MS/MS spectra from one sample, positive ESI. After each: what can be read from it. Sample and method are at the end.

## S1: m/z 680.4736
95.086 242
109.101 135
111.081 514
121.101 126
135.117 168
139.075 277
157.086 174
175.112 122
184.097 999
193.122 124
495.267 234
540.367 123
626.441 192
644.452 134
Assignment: Losses from the precursor: 2 H2O to 644.452, 3 H2O to 626.441. Tentative composition C38H66NO9+. Observed at 701 s.

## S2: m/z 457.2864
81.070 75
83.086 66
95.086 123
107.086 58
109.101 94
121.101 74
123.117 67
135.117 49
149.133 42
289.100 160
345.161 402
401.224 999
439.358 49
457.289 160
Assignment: Losses from the precursor: C4H8 to 401.224. Tentative composition C28H42O3P+. Observed at 690 s.
Chance of each structure for C28H41O3P [M+H]+: 27% CC(C)(C)c1cc(C(C)(C)C)c2op(O)oc3c(C(C)(C)C)cc(C(C)(C)C)cc3c2c1; 73% none of these

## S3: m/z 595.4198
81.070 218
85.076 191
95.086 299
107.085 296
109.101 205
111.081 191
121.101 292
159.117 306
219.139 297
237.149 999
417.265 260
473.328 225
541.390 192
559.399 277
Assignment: Losses from the precursor: 2 H2O to 559.399. By mass alone: 159.117 C12H15+, 111.081 C7H11O+, 109.101 C8H13+, 107.085 C8H11+, 95.086 C7H11+, 85.076 C4H9N2+, 81.070 C6H9+. Observed at 696 s.

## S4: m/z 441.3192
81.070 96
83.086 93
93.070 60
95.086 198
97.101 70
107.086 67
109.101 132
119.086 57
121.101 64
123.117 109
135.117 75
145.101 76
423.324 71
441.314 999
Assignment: By mass alone: 145.101 C11H13+, 135.117 C10H15+, 123.117 C9H15+, 109.101 C8H13+, 97.101 C7H13+, 95.086 C7H11+, 83.086 C6H11+, 81.070 C6H9+. Observed at 689 s.

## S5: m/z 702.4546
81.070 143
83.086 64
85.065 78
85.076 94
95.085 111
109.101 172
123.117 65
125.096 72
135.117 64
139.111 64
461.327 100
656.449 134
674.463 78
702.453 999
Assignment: Losses from the precursor: CH2O2 to 656.449. By mass alone: 125.096 C8H13O+, 123.117 C9H15+, 109.101 C8H13+, 95.085 C7H11+, 85.076 C4H9N2+, 85.065 C5H9O+, 83.086 C6H11+, 81.070 C6H9+. Ranked ion formulas (unconfirmed): C33H69NO12P+, score 0.15. Observed at 702 s.

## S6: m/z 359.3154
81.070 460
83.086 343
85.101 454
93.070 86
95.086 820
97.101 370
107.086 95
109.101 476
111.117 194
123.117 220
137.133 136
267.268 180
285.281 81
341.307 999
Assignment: Main product ions: 109.101 C8H13+, 95.086 C7H11+, 85.101 C6H13+, 81.070 C6H9+. Probably MG 18:0, C21H42O4, as [M+H]+. Observed at 700 s.

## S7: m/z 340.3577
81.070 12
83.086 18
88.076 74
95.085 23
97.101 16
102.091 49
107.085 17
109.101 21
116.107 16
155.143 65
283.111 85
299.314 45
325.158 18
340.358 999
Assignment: Peaks explained: 155.143 C10H19O+, 102.091 C5H12NO+, 95.085 C7H11+, 88.076 C4H10NO+. Tentative composition C22H46NO+. Observed at 697 s.

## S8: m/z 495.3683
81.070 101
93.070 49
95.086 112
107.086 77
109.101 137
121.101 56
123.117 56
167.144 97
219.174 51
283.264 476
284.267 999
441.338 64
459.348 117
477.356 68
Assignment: Losses from the precursor: 2 H2O to 459.348. Tentative composition C29H51O6+. Observed at 688 s.

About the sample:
Source given for the study: environmental samples
Instrument: Q Exactive
Study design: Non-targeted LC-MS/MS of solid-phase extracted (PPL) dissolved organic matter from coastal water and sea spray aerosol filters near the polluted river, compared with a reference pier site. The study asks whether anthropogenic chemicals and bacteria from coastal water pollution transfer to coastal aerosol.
Sample: material: aerosol filter extract
Study: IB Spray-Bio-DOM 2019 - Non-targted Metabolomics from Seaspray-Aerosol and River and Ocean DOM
